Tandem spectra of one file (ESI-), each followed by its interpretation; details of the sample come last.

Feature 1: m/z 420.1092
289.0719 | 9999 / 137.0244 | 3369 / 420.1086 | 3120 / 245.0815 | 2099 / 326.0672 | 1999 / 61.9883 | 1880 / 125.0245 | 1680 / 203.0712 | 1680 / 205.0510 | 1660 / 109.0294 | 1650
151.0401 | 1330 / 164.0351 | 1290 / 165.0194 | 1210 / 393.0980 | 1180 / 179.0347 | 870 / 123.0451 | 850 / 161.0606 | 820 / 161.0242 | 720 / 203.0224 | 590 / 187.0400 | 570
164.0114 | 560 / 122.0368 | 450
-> Ion formula probably C23H18NO7-. Collision energy 27.5.
Fragment ions: 420.1086 = C23H18NO7- (precursor); 393.0980 = C22H17O7- (HCN lost); 326.0672 = C17H12NO6- (C6H6O lost); 289.0719 = C15H13O6-; 245.0815 = C14H13O4-; 205.0510 = C11H9O4-; 203.0712 = C12H11O3-; 187.0400 = C11H7O3-; 179.0347 = C9H7O4-; 165.0194 = C8H5O4-; 164.0351 = C8H6NO3-; 161.0606 = C10H9O2-; 161.0242 = C9H5O3-; 151.0401 = C8H7O3-; 137.0244 = C7H5O3-; 125.0245 = C6H5O3-; 123.0451 = C7H7O2-; 109.0294 = C6H5O2-

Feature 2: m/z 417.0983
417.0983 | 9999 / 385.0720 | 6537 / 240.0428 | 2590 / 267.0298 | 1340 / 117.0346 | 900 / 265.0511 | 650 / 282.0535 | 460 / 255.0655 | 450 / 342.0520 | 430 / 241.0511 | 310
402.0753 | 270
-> C24H17O7-; most likely C24H18O7 as [M-H]-. No structure assigned. Collision energy 27.5.
Fragment ions: 417.0983 = C24H17O7- (precursor); 385.0720 = C23H13O6- (CH4O lost); 265.0511 = C16H9O4-; 255.0655 = C15H11O4-; 241.0511 = C14H9O4-; 240.0428 = C14H8O4-•; 117.0346 = C8H5O-

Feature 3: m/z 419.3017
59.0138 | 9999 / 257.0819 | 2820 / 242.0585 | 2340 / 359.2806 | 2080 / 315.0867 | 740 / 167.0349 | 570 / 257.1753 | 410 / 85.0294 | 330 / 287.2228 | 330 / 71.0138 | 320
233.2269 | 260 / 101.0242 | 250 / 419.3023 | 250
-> Ion formula probably C22H43O7-. Collision energy 27.5.
Fragment ions: 419.3023 = C22H43O7- (precursor); 359.2806 = C20H39O5- (C2H4O2 lost); 257.1753 = C14H25O4-; 167.0349 = C8H7O4-; 59.0138 = C2H3O2-

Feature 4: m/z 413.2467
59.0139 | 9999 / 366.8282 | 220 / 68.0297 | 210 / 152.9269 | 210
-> Ion formula probably C23H38ClO4-. Collision energy 27.5.
Fragment ions: 59.0139 = C2H3O2-

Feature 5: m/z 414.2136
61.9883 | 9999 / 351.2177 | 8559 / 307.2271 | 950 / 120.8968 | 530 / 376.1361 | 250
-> Ion formula probably C20H32NO8-. Collision energy 27.5.

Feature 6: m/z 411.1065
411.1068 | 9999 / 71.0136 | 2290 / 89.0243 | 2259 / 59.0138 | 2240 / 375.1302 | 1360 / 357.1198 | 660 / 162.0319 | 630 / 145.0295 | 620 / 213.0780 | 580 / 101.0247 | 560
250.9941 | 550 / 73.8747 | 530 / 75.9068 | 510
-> Ion formula probably C16H24ClO10-. Collision energy 27.5.
Fragment ions: 411.1068 = C16H24ClO10- (precursor); 375.1302 = C16H23O10- (HCl lost); 357.1198 = C16H21O9- (H3ClO lost); 162.0319 = C9H6O3-•; 145.0295 = C9H5O2-; 101.0247 = C4H5O3-; 89.0243 = C3H5O3-; 71.0136 = C3H3O2-; 59.0138 = C2H3O2-

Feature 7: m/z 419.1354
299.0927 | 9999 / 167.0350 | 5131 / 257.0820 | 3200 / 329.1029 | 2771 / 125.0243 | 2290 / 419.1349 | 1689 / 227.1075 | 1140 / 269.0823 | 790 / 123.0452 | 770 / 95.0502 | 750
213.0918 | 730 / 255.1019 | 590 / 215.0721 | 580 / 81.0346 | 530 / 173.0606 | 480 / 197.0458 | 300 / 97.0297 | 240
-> Tentatively O=C(CCc1ccccc1)c1c(O)cc(O)c(C2OC(CO)C(O)C(O)C2O)c1O (C21H24O9, [M-H]-). Likely class: Linear 1,3-diarylpropanoids. Collision energy 27.5.
Fragment ions: 419.1349 = C21H23O9- (precursor); 329.1029 = C18H17O6- (C3H6O3 lost); 299.0927 = C17H15O5-; 269.0823 = C16H13O4-; 257.0820 = C15H13O4-; 255.1019 = C16H15O3-; 227.1075 = C15H15O2-; 215.0721 = C13H11O3-; 213.0918 = C14H13O2-; 173.0606 = C11H9O2-; 167.0350 = C8H7O4-; 125.0243 = C6H5O3-; 123.0452 = C7H7O2-; 95.0502 = C6H7O-; 81.0346 = C5H5O-
Possible structures for C21H24O9 [M-H]- (probability): O=C(CCc1ccccc1)c1c(O)cc(O)c(C2OC(CO)C(O)C(O)C2O)c1O: 0.67; none of these: 0.33

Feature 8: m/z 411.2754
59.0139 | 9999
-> C23H39O6-; most likely C23H40O6 as [M-H]-. No structure assigned. Collision energy 27.5.
Fragment ions: 59.0139 = C2H3O2-

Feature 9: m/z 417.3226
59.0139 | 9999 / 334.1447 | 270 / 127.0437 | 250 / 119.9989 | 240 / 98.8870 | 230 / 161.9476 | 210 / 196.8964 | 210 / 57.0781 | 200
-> Ion formula probably C23H45O6-. Collision energy 27.5.
Fragment ions: 59.0139 = C2H3O2-

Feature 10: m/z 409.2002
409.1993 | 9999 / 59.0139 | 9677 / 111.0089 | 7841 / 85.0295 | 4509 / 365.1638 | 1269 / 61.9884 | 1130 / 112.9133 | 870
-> Fragments with one fitting formula: 111.0089 C5H3O3-, 85.0295 C4H5O2-, 59.0139 C2H3O2-. Tentative formulas, best first: C17H33N2O7S-, score 0.12. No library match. Collision energy 27.5.

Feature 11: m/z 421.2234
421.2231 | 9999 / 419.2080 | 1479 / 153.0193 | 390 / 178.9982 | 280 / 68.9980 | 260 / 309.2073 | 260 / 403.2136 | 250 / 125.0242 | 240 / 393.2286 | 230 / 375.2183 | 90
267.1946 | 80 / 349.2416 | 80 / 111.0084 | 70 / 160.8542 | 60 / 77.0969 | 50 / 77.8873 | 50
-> Composition C23H33O7-; not identified further. Collision energy 27.5.
Fragment ions: 421.2231 = C23H33O7- (precursor); 403.2136 = C23H31O6- (H2O lost); 393.2286 = C22H33O6- (CO lost); 375.2183 = C22H31O5- (CH2O2 lost); 309.2073 = C18H29O4-; 153.0193 = C7H5O4-; 125.0242 = C6H5O3-; 111.0084 = C5H3O3-; 68.9980 = C3HO2-

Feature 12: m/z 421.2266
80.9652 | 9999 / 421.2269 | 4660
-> Tentatively Docusate, CCCCC(CC)COC(=O)CC(C(=O)OCC(CC)CCCC)S(=O)(=O)O or a related isomer (C20H38O7S, [M-H]-). Likely class: Fatty Acyls. Collision energy 27.5.
Fragment ions: 421.2269 = C20H37O7S- (precursor); 80.9652 = HO3S-
Possible structures for C20H38O7S [M-H]- (probability): Docusate, CCCCC(CC)COC(=O)CC(C(=O)OCC(CC)CCCC)S(=O)(=O)O: 0.43; 1,4-dioctoxy-1,4-dioxobutane-2-sulfonic acid, CCCCCCCCOC(=O)CC(C(=O)OCCCCCCCC)S(=O)(=O)O: 0.11; CCC(C)CCC(C)OC(=O)CC(C(=O)OC(C)CCC(C)CC)S(=O)(=O)O: 0.05; 1,4-di(octan-3-yloxy)-1,4-dioxobutane-2-sulfonic acid, CCCCCC(CC)OC(=O)CC(C(=O)OC(CC)CCCCC)S(=O)(=O)O: 0.03; none of these: 0.38

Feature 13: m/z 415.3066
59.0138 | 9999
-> C23H43O6-; most likely C23H44O6 as [M-H]-. No structure assigned. Collision energy 27.5.
Fragment ions: 59.0138 = C2H3O2-

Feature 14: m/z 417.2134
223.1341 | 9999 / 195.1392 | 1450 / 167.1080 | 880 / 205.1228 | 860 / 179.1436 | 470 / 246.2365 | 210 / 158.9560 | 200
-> Ion formula probably C20H33O9-. Collision energy 27.5.
Fragment ions: 223.1341 = C13H19O3-; 205.1228 = C13H17O2-; 195.1392 = C12H19O2-; 179.1436 = C12H19O-; 167.1080 = C10H15O2-
Possible structures for C20H34O9 [M-H]- (probability): CCCCOC(=O)C(C(=O)O)C(OC)(C(=O)O)C(CCCC)(CCCC)C(=O)O: 0.20; CCCCOC(=O)COC(=O)C(CCCC)(CCCC)C(O)(CC(=O)O)C(=O)O: 0.06; CCCCOC(=O)OC(=O)C(CCCC)(CCCC)C(CC(=O)O)(OC)C(=O)O: 0.04; CCCCOC(=O)COC(CC(=O)O)(C(=O)O)C(CCCC)(CCCC)C(=O)O: 0.03; none of these: 0.67

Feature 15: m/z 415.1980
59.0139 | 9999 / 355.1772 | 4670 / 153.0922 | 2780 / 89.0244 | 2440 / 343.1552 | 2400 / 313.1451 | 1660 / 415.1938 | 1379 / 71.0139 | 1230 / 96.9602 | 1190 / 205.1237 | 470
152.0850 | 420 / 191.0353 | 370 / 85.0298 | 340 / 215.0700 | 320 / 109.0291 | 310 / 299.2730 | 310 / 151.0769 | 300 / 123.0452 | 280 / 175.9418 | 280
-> Ion formula probably C20H31O9-. Collision energy 27.5.
Fragment ions: 415.1938 = C20H31O9- (precursor); 355.1772 = C18H27O7- (C2H4O2 lost); 343.1552 = C20H23O5- (H8O4 lost); 313.1451 = C19H21O4-; 205.1237 = C13H17O2-; 153.0922 = C9H13O2-; 89.0244 = C3H5O3-; 71.0139 = C3H3O2-; 59.0139 = C2H3O2-

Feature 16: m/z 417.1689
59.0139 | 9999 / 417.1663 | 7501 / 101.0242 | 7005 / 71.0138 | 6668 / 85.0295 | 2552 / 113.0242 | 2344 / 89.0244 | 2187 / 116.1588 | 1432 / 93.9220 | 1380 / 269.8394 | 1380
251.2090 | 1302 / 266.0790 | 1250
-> Ion formula probably C20H30ClO7-. Collision energy 27.5.
Fragment ions: 417.1663 = C20H30ClO7- (precursor); 266.0790 = C13H14O6-•; 113.0242 = C5H5O3-; 101.0242 = C4H5O3-; 89.0244 = C3H5O3-; 85.0295 = C4H5O2-; 71.0138 = C3H3O2-; 59.0139 = C2H3O2-

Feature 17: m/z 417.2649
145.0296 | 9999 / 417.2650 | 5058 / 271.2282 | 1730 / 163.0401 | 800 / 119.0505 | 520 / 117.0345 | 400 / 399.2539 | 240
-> Likely O=C(O)CCCCCCCCCCCCCCCOC(=O)C=Cc1ccc(O)cc1 or a close isomer (C25H38O5, [M-H]-). Likely class: Cinnamic acids and derivatives. Collision energy 27.5.
Fragment ions: 417.2650 = C25H37O5- (precursor); 271.2282 = C16H31O3-; 163.0401 = C9H7O3-; 145.0296 = C9H5O2-; 119.0505 = C8H7O-; 117.0345 = C8H5O-
Possible structures for C25H38O5 [M-H]- (probability): O=C(O)CCCCCCCCCCCCCCCOC(=O)C=Cc1ccc(O)cc1: 0.75; none of these: 0.25

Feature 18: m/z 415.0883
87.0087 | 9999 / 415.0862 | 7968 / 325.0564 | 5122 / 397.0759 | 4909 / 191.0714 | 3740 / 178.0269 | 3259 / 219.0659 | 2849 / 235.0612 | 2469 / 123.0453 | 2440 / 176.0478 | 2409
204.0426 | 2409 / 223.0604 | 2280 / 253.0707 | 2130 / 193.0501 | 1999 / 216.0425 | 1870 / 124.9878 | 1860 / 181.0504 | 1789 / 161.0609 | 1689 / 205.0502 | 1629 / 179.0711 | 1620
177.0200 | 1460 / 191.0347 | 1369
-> Ion formula probably C17H19O12-. Collision energy 27.5.
Fragment ions: 415.0862 = C17H19O12- (precursor); 325.0564 = C14H13O9- (C3H6O3 lost); 235.0612 = C12H11O5-; 219.0659 = C12H11O4-; 216.0425 = C12H8O4-•; 205.0502 = C11H9O4-; 204.0426 = C11H8O4-•; 193.0501 = C10H9O4-; 191.0714 = C11H11O3-; 191.0347 = C10H7O4-; 181.0504 = C9H9O4-; 179.0711 = C10H11O3-; 178.0269 = C9H6O4-•; 177.0200 = C9H5O4-; 176.0478 = C10H8O3-•; 161.0609 = C10H9O2-; 123.0453 = C7H7O2-; 87.0087 = C3H3O3-

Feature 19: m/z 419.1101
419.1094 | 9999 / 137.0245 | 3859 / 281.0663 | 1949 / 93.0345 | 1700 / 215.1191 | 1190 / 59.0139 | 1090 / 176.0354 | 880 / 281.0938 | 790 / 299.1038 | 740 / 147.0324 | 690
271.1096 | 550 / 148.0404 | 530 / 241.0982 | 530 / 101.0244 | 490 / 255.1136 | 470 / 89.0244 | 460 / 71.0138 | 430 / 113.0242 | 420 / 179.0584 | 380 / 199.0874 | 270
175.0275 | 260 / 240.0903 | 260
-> Tentative formulas, best first: C19H19N2O9-, score 0.55. The first would be C19H20N2O9 as [M-H]-. Assuming C19H19N2O9-: main product ions: 299.1038 C16H15N2O4-, 281.0938 C16H13N2O3-, 281.0663 C13H13O7-, 271.1096 C15H15N2O3-, 255.1136 C15H15N2O2-, 241.0982 C14H13N2O2-, 215.1191 C13H15N2O-, 199.0874 C12H11N2O-, 176.0354 C9H6NO3-, 148.0404 C8H6NO2-, 137.0245 C7H5O3-, 113.0242 C5H5O3-, 101.0244 C4H5O3-, 93.0345 C6H5O-, 89.0244 C3H5O3-, 71.0138 C3H3O2-, 59.0139 C2H3O2-. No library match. Collision energy 27.5.

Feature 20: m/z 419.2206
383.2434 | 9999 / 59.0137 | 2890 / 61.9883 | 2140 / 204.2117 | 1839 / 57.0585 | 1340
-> Ion formula probably C21H36ClO6-. Collision energy 27.5.
Fragment ions: 383.2434 = C21H35O6- (HCl lost); 59.0137 = C2H3O2-

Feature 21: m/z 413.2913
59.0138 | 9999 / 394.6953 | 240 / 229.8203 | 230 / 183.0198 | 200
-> C23H41O6-; most likely C23H42O6 as [M-H]-. No structure assigned. Collision energy 27.5.
Fragment ions: 59.0138 = C2H3O2-

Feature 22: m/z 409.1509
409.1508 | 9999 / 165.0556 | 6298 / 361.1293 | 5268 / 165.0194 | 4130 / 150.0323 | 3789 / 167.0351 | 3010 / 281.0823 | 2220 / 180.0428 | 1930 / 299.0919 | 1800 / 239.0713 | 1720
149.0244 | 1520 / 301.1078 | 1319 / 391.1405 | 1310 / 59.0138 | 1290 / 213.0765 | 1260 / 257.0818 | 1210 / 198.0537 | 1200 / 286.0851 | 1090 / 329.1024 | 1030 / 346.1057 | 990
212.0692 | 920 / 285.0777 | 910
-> Tentatively COc1cc(C(O)C(CO)Oc2ccc(C(O)C(O)CO)cc2OC)ccc1O or a related isomer (C20H26O9, [M-H]-). Collision energy 27.5.
Fragment ions: 409.1508 = C20H25O9- (precursor); 391.1405 = C20H23O8- (H2O lost); 361.1293 = C19H21O7- (CH4O2 lost); 346.1057 = C18H18O7-•; 329.1024 = C18H17O6- (C2H8O3 lost); 301.1078 = C17H17O5-; 299.0919 = C17H15O5-; 286.0851 = C16H14O5-•; 281.0823 = C17H13O4-; 257.0818 = C15H13O4-; 213.0765 = C10H13O5-; 212.0692 = C10H12O5-•; 198.0537 = C9H10O5-•; 180.0428 = C9H8O4-•; 167.0351 = C8H7O4-; 165.0556 = C9H9O3-; 165.0194 = C8H5O4-; 150.0323 = C8H6O3-•; 149.0244 = C8H5O3-; 59.0138 = C2H3O2-

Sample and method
Source given for the study: Taxus wallichiana var. chinensis
MS platform: Q Exactive
Study: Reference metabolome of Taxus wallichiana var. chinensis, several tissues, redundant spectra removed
